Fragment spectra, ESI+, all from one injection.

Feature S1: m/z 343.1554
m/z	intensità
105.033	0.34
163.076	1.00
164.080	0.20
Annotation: Tentatively Di(propylene glycol) dibenzoate, CC(COCC(C)OC(=O)c1ccccc1)OC(=O)c1ccccc1 or a related isomer (C20H22O5, [M+H]+). A better scan would help confirm this. Estimated probability 0.53. Retention time: 6.2 min.
Peak assignments: 105.033 C7H5O+; 163.076 C10H11O2+ (C10H12O3 lost)
Ranked candidates for C20H22O5 [M+H]+: Di(propylene glycol) dibenzoate, CC(COCC(C)OC(=O)c1ccccc1)OC(=O)c1ccccc1: 0.33; 2-(2-benzoyloxypropoxy)propyl benzoate, CC(COC(=O)c1ccccc1)OCC(C)OC(=O)c1ccccc1: 0.06; 3-(3-benzoyloxypropoxy)propyl benzoate, O=C(OCCCOCCCOC(=O)c1ccccc1)c1ccccc1: 0.05; something else: 0.56

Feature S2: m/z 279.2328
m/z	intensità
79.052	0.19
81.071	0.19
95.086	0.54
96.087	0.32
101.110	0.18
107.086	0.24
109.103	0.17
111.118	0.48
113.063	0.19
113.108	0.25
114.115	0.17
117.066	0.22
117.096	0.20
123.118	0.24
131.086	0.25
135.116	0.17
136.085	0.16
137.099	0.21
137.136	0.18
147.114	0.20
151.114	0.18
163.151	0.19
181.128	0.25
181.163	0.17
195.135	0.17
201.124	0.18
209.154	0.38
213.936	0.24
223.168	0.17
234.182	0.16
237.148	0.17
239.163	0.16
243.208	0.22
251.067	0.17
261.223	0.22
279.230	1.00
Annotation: Tentatively the lipid FA 18:3 (C18H30O2, [M+H]+). Some main peaks are unassigned, so the spectrum may be mixed. Retention time: 6.0 min.

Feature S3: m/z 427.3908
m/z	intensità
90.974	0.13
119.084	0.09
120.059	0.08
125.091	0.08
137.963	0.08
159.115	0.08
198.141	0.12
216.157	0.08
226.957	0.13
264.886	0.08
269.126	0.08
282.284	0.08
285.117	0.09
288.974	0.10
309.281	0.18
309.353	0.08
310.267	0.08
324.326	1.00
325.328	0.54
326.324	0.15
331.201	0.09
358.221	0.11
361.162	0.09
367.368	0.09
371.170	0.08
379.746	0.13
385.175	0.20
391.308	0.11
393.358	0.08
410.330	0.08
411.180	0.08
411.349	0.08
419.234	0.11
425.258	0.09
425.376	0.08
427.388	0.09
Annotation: Best ion formula, uncertain: C25H51N2O3+. Some main peaks are unassigned, so the spectrum may be mixed. Retention time: 6.4 min.

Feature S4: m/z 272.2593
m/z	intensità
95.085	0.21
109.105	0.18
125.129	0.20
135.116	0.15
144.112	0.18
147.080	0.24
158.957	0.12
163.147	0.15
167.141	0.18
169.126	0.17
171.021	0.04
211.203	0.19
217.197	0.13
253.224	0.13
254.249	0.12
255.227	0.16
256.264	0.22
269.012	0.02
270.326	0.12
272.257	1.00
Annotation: Best ion formula, uncertain: C16H34NO2+. Retention time: 6.1 min.

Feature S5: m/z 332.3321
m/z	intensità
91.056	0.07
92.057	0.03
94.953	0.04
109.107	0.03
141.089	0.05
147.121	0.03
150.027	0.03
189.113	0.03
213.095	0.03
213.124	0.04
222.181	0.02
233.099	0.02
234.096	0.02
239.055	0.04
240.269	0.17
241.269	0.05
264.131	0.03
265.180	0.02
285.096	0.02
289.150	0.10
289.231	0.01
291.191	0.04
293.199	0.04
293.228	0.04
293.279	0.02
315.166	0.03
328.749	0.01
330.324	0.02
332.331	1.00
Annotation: Tentatively Benzyl-dimethyl-tetradecylammonium, CCCCCCCCCCCCCC[N+](C)(C)Cc1ccccc1 or a related isomer (C23H42N, [M]+). Retention time: 6.4 min.

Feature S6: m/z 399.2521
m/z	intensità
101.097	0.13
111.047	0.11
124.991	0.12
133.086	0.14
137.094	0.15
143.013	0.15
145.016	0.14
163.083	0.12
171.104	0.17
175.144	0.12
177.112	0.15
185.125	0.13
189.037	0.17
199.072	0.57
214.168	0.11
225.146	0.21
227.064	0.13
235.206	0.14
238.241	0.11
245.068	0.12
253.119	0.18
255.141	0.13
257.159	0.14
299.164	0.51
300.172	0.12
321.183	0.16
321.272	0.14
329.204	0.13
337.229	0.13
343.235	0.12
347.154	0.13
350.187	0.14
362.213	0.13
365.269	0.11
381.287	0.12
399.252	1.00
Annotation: [M+H]+ of C18H39O7P; best candidate, uncertain: Tri(butoxyethyl)phosphate, CCCCOCCOP(=O)(OCCOCCCC)OCCOCCCC. Retention time: 6.2 min.

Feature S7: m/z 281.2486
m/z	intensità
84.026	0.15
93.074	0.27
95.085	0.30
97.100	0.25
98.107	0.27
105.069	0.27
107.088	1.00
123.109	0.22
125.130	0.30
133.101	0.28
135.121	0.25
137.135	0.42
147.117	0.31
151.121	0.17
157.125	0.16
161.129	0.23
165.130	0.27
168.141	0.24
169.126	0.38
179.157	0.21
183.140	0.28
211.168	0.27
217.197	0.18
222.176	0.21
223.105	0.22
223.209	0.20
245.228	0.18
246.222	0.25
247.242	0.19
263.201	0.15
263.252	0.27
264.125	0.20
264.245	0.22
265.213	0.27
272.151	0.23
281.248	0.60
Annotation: Best ion formula, uncertain: C18H33O2+. A better scan would help confirm this. Some main peaks are unassigned, so the spectrum may be mixed. Retention time: 6.2 min.

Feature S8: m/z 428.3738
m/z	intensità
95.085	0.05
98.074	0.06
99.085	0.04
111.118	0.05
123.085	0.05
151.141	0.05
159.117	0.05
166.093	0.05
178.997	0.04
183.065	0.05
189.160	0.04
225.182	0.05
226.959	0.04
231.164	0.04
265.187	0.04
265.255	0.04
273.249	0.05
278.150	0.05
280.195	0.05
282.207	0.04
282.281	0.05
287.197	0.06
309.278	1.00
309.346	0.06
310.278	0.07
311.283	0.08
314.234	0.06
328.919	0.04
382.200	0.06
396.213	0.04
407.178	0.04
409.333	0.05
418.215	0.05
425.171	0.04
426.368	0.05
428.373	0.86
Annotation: Best ion formula, uncertain: C25H50NO4+. Estimated probability 0.59. Retention time: 6.3 min.
Peak assignments: 95.085 C7H11+; 111.118 C8H15+; 159.117 C12H15+; 225.182 C14H25O2+; 265.255 C18H33O+ (C7H17NO3 lost); 282.281 C18H36NO+ (C7H14O3 lost); 309.278 C20H37O2+ (C5H13NO2 lost); 314.234 C17H32NO4+ (C8H18 lost); 428.373 C25H50NO4+ (precursor)

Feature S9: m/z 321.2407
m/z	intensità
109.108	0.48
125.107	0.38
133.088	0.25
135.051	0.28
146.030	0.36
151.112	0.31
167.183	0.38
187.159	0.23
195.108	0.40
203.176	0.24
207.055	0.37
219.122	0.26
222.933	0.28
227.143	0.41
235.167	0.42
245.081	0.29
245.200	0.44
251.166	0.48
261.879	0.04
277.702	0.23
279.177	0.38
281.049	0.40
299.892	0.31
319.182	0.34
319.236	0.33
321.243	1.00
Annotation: Best ion formula, uncertain: C18H34NaO3+. This ion alone may not settle the call. Some main peaks are unassigned, so the spectrum may be mixed. Retention time: 6.1 min.

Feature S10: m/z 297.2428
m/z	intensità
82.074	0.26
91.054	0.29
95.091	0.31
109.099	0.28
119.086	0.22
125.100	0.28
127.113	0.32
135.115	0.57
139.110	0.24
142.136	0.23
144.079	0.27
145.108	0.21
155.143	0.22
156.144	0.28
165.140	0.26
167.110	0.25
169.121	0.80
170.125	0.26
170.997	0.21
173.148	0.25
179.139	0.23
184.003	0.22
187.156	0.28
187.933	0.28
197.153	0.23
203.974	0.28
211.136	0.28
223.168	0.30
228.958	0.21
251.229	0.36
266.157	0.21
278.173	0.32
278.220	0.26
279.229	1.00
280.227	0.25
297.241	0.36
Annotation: Best ion formula, uncertain: C18H33O3+. Some main peaks are unassigned, so the spectrum may be mixed. Retention time: 6.5 min.

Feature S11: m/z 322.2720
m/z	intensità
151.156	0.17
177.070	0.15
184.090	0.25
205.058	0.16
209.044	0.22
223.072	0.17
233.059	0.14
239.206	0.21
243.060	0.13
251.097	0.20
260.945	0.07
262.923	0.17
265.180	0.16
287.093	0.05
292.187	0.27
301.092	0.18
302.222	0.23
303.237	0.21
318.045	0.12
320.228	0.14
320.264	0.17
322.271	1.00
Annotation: The ion is C18H37NNaO2+. This ion alone may not settle the call. Some main peaks are unassigned, so the spectrum may be mixed. Retention time: 6.0 min.

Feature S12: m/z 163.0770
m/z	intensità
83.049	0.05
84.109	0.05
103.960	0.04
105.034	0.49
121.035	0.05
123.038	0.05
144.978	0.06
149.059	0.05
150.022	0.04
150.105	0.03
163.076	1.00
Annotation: Best ion formula, uncertain: C10H11O2+. Estimated probability 0.58. Retention time: 6.2 min.
Peak assignments: 83.049 C5H7O+ (C5H4O lost); 105.034 C7H5O+ (C3H6O lost); 149.059 C9H9O2+ (CH2 lost); 163.076 C10H11O2+ (precursor)
Ranked candidates for C10H10O2 [M+H]+: Benzoylacetone, CC(=O)CC(=O)c1ccccc1: 0.25; Allyl benzoate, C=CCOC(=O)c1ccccc1: 0.04; something else: 0.71

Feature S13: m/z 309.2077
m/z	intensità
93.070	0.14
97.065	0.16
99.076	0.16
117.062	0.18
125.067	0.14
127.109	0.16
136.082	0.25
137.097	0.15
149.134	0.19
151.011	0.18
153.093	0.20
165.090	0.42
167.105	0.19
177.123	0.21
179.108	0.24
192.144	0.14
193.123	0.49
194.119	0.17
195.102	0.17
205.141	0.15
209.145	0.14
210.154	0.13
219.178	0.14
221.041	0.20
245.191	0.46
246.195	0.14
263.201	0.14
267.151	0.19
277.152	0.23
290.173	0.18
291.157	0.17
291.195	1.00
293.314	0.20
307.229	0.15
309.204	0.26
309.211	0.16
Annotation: Best ion formula, uncertain: C18H29O4+. Retention time: 5.9 min.

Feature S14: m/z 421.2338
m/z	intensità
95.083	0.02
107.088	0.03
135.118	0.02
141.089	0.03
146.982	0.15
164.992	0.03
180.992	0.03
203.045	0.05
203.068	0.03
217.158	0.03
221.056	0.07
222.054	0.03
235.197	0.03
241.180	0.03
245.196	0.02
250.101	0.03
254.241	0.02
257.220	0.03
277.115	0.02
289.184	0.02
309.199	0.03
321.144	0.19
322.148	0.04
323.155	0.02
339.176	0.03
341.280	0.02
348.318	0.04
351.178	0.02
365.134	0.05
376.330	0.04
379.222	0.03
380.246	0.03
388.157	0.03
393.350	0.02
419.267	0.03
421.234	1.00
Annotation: [M+Na]+ of C18H39O7P; best candidate, uncertain: Tri(butoxyethyl)phosphate, CCCCOCCOP(=O)(OCCOCCCC)OCCOCCCC. Retention time: 6.2 min.

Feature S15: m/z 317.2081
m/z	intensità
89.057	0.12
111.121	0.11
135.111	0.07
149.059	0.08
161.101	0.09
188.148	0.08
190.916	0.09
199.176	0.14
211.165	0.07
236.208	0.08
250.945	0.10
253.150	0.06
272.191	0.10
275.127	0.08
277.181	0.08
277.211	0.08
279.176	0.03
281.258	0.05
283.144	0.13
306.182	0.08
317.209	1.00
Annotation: Best ion formula, uncertain: C18H30NaO3+. This ion alone may not settle the call. Retention time: 6.2 min.

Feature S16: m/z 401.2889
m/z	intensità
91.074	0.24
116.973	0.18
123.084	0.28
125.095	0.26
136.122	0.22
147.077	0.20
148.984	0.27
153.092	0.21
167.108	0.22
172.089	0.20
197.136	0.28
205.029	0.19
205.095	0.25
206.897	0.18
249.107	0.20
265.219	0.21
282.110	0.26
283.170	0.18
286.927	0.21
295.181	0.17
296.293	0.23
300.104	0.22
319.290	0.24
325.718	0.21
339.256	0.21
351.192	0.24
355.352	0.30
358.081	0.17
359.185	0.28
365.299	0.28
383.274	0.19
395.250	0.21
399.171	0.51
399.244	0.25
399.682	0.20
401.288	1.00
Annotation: Best ion formula, uncertain: C22H41O6+. A better scan would help confirm this. Some main peaks are unassigned, so the spectrum may be mixed. Retention time: 6.0 min.

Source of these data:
Species: Homo sapiens
MS platform: maXis
Extract: ethanol-water (1:1)
Time: 4 months after first collection (Time2)
Method: maXis Impact, ESI positive
Material: phone surface swab
Project: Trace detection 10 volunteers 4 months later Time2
